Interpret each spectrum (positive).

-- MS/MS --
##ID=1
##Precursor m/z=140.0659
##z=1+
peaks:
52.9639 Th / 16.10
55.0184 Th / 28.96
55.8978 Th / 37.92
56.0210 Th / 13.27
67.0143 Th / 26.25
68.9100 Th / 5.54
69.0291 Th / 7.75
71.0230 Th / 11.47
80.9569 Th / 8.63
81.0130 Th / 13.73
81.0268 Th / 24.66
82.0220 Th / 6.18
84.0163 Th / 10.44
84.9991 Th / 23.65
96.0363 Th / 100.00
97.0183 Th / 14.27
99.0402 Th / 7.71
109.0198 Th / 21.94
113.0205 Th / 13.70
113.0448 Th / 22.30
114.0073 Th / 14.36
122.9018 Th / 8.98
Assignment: Formula: undetermined. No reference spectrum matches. Observed at 1.3 min.

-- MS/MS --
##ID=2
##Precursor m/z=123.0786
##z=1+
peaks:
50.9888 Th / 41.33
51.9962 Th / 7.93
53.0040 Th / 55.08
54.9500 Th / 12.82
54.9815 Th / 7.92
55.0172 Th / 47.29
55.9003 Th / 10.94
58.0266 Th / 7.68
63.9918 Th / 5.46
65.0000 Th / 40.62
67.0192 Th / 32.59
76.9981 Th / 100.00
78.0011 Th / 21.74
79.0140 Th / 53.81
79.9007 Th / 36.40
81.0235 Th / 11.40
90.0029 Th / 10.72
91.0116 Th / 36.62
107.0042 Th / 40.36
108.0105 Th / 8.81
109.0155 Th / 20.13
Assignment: Ion formula probably C8H11O+. A better scan would help confirm this. Much of the strong signal is not assigned to this ion. Observed at 1.3 min.

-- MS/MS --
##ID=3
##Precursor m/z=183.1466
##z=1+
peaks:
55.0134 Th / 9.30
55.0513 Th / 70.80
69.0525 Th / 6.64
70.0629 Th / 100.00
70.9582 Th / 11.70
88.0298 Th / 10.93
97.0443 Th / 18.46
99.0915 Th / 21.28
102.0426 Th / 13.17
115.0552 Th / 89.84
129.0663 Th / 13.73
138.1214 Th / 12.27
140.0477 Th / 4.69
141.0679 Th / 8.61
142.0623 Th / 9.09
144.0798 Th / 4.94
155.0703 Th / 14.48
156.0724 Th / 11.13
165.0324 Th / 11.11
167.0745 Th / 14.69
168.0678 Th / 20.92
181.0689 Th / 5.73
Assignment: The ion is C10H19N2O+. A better scan would help confirm this. Much of the strong signal is not assigned to this ion. Observed at 1.2 min.

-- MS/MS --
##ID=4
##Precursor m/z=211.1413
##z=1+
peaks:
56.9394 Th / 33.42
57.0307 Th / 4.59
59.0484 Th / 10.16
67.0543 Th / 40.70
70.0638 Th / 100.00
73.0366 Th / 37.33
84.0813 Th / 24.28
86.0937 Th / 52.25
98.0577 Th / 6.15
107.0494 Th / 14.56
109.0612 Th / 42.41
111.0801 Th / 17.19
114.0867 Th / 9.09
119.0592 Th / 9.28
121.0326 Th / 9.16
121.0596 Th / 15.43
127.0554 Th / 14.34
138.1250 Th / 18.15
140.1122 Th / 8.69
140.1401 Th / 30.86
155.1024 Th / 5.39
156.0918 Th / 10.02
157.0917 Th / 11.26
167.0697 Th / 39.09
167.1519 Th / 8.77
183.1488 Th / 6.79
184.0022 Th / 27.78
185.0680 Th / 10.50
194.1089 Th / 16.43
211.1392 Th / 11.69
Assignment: The ion is C11H19N2O2+. A better scan would help confirm this. Much of the strong signal is not assigned to this ion. Observed at 1.2 min.

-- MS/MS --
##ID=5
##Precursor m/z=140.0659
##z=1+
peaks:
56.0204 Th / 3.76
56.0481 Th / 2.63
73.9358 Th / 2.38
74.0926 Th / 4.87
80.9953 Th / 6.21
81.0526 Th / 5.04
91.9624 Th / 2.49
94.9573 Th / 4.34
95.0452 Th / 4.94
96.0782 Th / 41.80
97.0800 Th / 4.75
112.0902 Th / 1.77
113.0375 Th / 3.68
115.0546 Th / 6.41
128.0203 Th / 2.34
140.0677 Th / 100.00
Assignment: Mass differences fit CH3NO to 95.0452. By mass alone: 56.0481 C3H6N+. Formula: undetermined. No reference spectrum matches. Observed at 1.1 min.

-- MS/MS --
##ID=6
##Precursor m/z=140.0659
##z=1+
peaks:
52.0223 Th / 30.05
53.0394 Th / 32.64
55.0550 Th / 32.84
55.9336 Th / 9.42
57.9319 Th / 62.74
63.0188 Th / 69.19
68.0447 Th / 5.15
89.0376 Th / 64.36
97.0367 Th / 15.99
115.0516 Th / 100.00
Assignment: Formula: undetermined. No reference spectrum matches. Observed at 1.2 min.

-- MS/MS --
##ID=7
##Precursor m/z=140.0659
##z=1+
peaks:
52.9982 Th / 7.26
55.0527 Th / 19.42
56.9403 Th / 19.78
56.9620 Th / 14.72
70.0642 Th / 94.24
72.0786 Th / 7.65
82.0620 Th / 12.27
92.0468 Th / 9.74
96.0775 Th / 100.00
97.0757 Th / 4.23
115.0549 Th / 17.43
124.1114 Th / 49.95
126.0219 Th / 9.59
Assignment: Mass differences fit CO2 to 96.0775. By mass alone: 70.0642 C4H8N+, 55.0527 C4H7+. Formula: undetermined. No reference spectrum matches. Observed at 1.0 min.

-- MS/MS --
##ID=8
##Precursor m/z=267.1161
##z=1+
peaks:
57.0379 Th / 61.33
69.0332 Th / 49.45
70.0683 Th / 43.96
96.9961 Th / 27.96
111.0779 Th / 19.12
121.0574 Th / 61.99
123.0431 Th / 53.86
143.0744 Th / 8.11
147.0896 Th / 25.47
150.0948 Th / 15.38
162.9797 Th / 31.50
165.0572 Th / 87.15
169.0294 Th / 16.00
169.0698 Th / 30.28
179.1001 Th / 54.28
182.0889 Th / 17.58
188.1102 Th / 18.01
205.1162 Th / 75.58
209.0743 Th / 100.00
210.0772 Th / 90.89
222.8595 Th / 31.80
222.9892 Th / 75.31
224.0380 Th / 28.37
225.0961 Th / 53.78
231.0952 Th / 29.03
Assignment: Mass differences fit 2 H2O to 231.0952, C6H10O4 to 121.0574. Formula: undetermined. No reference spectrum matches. Observed at 1.1 min.

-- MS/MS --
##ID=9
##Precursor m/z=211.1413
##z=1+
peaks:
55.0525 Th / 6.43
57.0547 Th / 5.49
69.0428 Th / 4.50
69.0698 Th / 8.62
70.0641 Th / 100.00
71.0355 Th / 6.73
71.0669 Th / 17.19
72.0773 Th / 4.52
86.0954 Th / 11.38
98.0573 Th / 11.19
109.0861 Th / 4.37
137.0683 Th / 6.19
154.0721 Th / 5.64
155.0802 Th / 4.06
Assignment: Ion formula probably C11H19N2O2+. Class: Carboxylic acids and derivatives. Confidence 0.86. Observed at 1.2 min.
Ranked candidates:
- Cyclo(proline-leucine), CC(C)CC1NC(=O)C2CCCN2C1=O as [M+H]+, p=0.35
- Pro-ile, CCC(C)C(NC(=O)C1CCCN1)C(=O)O as [M+H-H2O]+, p=0.04
- none of these, p=0.61
Peaks:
- 55.0525: C4H7+
- 69.0698: C5H9+
- 70.0641: C4H8N+
- 86.0954: C5H12N+
- 155.0802: C7H11N2O2+ loss of C4H8

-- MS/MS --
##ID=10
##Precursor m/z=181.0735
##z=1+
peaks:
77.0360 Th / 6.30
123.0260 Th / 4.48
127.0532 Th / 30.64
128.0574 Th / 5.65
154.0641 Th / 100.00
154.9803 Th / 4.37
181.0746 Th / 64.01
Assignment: Ion C12H9N2+, likely [M+H]+ of C12H8N2; structure open. Confidence 0.83. Observed at 1.1 min.
Ranked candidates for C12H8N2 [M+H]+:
- 1,10-Phenanthroline, c1cnc2c(c1)ccc1cccnc12, p=0.30
- none of these, p=0.70
Peaks:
- 127.0532: C10H7+ loss of C2H2N2
- 154.0641: C11H8N+ loss of HCN
- 181.0746: C12H9N2+ precursor

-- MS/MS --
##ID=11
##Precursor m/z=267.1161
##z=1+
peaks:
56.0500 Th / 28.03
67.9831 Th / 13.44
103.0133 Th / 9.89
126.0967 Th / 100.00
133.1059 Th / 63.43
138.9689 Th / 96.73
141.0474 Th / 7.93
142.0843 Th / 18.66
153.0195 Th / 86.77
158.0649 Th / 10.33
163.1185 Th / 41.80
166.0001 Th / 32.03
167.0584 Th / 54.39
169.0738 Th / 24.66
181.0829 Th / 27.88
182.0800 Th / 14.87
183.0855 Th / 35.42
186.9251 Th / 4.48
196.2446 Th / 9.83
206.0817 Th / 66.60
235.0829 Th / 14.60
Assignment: Mass differences fit C2H8NO4P to 126.0967. By mass alone: 56.0500 C3H6N+. Formula: undetermined. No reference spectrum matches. Observed at 1.0 min.

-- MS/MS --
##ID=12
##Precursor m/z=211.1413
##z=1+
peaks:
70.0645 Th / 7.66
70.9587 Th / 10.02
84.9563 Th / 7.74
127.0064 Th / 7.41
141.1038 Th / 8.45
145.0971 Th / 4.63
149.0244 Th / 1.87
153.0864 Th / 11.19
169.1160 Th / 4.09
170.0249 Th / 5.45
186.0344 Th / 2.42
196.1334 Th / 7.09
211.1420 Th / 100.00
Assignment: The ion is C11H19N2O2+. A better scan would help confirm this. Observed at 1.2 min.

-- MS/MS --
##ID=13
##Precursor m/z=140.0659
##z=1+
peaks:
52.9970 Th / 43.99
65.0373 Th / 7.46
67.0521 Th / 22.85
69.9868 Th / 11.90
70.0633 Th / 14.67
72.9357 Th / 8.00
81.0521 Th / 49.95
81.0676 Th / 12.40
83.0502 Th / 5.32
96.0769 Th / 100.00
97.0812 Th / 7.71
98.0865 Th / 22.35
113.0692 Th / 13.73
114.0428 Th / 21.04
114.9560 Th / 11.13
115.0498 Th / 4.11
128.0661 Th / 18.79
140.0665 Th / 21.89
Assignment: Mass differences fit CO2 to 96.0769. By mass alone: 70.0633 C4H8N+. Formula: undetermined. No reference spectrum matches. Observed at 1.2 min.

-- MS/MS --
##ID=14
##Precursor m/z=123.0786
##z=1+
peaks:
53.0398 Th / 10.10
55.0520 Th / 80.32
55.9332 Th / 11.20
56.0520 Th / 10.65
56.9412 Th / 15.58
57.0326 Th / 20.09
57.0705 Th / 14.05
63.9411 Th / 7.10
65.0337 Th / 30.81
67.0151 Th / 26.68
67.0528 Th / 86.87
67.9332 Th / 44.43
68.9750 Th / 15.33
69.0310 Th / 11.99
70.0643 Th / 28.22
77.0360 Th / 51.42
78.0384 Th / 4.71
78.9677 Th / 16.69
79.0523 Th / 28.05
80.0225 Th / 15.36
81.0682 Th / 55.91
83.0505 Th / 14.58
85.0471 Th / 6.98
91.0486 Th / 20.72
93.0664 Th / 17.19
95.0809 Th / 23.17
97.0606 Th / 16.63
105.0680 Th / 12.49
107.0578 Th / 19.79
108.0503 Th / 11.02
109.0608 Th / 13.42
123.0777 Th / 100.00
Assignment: Mass differences fit H2O to 105.0680, C2H2O to 81.0682, C2H6O to 77.0360, C4H8 to 67.0151. By mass alone: 80.0225 C3H2N3+, 57.0705 C4H9+, 57.0326 C3H5O+, 53.0398 C4H5+. Formula: undetermined. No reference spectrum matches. Observed at 1.2 min.

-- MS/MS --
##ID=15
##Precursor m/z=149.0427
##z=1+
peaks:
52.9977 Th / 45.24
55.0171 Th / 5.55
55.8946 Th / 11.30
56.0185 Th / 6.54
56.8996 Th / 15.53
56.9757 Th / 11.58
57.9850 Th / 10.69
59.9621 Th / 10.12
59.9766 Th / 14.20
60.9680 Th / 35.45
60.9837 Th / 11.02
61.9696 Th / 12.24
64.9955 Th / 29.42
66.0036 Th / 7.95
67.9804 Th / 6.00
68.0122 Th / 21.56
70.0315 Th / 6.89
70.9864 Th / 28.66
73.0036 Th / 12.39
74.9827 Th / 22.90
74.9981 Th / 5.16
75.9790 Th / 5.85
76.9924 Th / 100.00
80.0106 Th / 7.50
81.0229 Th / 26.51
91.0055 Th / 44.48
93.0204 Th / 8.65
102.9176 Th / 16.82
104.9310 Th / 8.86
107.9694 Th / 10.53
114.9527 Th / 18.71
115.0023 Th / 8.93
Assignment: By mass alone: 68.0122 C3H2NO+, 55.0171 C3H3O+. Formula: undetermined. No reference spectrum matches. Observed at 1.3 min.

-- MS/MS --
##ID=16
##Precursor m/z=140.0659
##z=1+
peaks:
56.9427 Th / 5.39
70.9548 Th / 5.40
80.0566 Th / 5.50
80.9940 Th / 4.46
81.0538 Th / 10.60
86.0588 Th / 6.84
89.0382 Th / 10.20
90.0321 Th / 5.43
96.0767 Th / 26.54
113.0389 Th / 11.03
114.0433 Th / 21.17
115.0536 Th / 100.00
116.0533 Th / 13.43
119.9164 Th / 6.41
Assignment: Mass differences fit CO2 to 96.0767. By mass alone: 86.0588 C4H8NO+. Formula: undetermined. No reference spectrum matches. Observed at 1.1 min.

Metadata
Sample origin: Antarctic bacteria
Instrument: Agilent QTOF
Preparation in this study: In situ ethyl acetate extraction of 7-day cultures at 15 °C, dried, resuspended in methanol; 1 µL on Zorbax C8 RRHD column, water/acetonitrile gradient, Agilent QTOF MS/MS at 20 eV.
Run details: medium: SCA; treatment: untreated control
Title: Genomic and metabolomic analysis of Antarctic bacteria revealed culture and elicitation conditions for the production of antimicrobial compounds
Keywords: Metabolome, Antarctic, Bacteria
